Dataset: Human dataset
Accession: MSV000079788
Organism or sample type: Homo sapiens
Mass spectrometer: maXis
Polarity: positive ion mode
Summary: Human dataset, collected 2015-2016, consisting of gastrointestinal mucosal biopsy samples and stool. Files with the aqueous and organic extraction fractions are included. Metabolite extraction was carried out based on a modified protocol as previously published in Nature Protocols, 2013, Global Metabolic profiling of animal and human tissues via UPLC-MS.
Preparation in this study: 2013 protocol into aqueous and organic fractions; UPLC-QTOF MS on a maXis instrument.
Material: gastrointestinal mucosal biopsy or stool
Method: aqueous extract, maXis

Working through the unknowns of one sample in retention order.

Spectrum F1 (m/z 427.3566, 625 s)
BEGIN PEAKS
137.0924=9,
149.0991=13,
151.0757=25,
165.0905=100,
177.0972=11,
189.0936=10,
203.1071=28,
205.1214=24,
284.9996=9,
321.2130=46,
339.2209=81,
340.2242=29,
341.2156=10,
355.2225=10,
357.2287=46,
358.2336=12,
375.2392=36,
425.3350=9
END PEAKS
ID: Best ion formula, uncertain: C29H47O2+. Some main peaks are unassigned, so the spectrum may be mixed.

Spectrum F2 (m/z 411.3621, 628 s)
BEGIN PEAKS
107.0832=47,
109.1005=58 [C8H13+],
121.1013=57 [C9H13+],
133.1008=52 [C10H13+],
135.1149=71,
147.1159=60 [C11H15+],
149.1312=38,
161.1331=47 [C12H17+],
163.1469=35,
175.1474=100 [C13H19+],
177.1627=60 [C13H21+],
189.1616=69,
191.1801=58 [C14H23+],
201.1640=43 [C15H21+],
203.1790=89 [C15H23+],
215.1814=58,
217.1932=59,
393.3438=43
END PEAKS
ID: Likely formula C29H46O ([M+H]+, ion C29H47O+). Confidence 0.83.
Candidates for C29H46O [M+H]+, with the chance of each: CC1(C)CCC2CCC3(C)C(=CCC4C5(C)CCC(=O)C(C)(C)C5CCC43C)C2C1 26%; CC1CCC2(C)CCC3(C)C(=CCC4C5(C)CCC(=O)C(C)C5CCC43C)C2C1C 3%; not listed 71%

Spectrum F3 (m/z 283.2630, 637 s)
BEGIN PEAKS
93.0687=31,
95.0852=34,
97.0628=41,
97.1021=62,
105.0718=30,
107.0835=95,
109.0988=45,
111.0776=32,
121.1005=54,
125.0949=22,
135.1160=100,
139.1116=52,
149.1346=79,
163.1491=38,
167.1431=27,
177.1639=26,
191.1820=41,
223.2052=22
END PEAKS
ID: Composition C18H35O2+; not identified further. This scan alone may not settle the call. Some main peaks are unassigned, so the spectrum may be mixed.

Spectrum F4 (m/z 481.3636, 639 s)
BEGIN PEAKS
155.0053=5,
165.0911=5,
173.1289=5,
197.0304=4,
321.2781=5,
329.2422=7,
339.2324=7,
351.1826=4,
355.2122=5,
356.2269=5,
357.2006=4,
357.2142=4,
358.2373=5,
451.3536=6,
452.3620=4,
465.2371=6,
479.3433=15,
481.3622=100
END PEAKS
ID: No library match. No formula scored well. Losses from the precursor: CH2O to 451.3536.

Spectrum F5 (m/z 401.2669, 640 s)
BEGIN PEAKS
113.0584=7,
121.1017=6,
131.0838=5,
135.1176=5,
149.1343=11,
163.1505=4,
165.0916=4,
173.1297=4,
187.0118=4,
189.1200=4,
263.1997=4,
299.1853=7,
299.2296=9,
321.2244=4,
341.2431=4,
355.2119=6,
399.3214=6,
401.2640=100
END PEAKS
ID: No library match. No formula scored well. By mass alone: 135.1176 C10H15+, 121.1017 C9H13+.

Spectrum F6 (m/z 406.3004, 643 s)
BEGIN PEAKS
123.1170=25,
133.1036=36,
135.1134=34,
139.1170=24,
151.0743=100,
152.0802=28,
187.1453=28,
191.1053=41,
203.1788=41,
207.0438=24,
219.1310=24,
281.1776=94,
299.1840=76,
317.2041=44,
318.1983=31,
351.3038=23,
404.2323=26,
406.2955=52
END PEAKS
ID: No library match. No formula scored well. By mass alone: 123.1170 C9H15+.

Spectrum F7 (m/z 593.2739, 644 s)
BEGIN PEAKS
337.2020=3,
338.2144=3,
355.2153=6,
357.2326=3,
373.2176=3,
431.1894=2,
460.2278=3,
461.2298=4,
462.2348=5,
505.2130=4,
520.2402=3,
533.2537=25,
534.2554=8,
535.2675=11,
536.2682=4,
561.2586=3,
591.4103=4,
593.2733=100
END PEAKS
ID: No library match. No formula scored well. Losses from the precursor: C2H4O2 to 533.2537, C5H8O4 to 461.2298.

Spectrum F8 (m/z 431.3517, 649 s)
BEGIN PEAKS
135.1227=10,
147.1180=9,
149.0982=10,
151.0761=100 [C9H11O2+],
152.0790=21,
165.0865=9,
177.0894=9,
189.1261=13,
191.1098=13,
203.1075=12 [C13H15O2+],
205.1230=9 [C13H17O2+],
217.1252=7,
221.1221=10,
299.1873=8,
301.1993=8,
340.9938=7,
355.2029=11,
367.1960=7
END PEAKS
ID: Best ion formula, uncertain: C28H47O3+. Confidence 0.83.

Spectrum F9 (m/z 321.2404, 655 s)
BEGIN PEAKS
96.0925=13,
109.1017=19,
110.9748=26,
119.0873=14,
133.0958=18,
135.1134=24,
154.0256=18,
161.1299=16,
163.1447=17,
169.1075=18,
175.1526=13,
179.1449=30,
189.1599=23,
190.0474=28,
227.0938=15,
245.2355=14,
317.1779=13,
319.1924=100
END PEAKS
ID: Best ion formula, uncertain: C18H34NaO3+. This ion alone may not settle the call. Some main peaks are unassigned, so the spectrum may be mixed.

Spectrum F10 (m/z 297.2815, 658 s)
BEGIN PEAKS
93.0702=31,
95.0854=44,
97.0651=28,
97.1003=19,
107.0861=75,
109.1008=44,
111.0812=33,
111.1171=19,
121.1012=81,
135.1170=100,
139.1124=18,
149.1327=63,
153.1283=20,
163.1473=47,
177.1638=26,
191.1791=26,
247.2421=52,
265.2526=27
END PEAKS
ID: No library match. No formula scored well. By mass alone: 153.1283 C10H17O+, 111.0812 C7H11O+, 97.1003 C7H13+, 97.0651 C6H9O+, 95.0854 C7H11+, 93.0702 C7H9+.

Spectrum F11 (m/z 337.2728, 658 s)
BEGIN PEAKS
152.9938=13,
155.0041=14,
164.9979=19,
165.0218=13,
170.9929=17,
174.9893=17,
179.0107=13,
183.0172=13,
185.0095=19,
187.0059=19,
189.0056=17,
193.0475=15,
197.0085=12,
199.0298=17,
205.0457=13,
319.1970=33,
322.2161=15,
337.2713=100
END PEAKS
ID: Composition C19H38NaO3+; not identified further. This ion alone may not settle the call. Some main peaks are unassigned, so the spectrum may be mixed.

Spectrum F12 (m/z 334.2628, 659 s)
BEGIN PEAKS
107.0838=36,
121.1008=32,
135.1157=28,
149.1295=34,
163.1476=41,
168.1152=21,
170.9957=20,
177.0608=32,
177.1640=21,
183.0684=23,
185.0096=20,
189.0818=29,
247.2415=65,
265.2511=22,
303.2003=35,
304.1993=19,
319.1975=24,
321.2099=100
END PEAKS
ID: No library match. No formula scored well. By mass alone: 121.1008 C9H13+.

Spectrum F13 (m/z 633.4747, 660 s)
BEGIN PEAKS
135.1170=11 [C10H15+],
149.1321=11 [C11H17+],
163.1479=9 [C12H19+],
247.2417=45 [C18H31+],
248.2447=43,
249.2494=9,
265.2518=55 [C18H33O+],
266.2557=58,
267.2592=12,
297.2782=94 [C19H37O2+],
298.2819=100,
299.2852=24,
319.1941=40 [C16H31O4S+],
321.2399=21,
334.2611=10,
337.2048=48 [C16H33O5S+],
338.2067=12,
633.4763=9 [C35H69O7S+ (precursor)]
END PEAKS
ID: Best ion formula, uncertain: C35H69O7S+. Confidence 0.63.

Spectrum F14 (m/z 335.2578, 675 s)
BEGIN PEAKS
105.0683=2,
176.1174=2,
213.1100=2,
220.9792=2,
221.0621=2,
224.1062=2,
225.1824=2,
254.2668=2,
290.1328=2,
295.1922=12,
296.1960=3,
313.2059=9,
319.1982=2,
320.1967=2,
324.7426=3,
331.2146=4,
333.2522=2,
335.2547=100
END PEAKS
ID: Best ion formula, uncertain: C19H36NaO3+. This ion alone may not settle the call.

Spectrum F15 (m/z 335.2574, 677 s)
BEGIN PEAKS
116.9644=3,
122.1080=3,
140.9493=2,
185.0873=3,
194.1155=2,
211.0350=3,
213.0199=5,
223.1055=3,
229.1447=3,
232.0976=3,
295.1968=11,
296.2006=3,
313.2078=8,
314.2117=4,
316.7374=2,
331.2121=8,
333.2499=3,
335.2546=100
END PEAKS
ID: Best ion formula, uncertain: C19H36NaO3+. This ion alone may not settle the call.
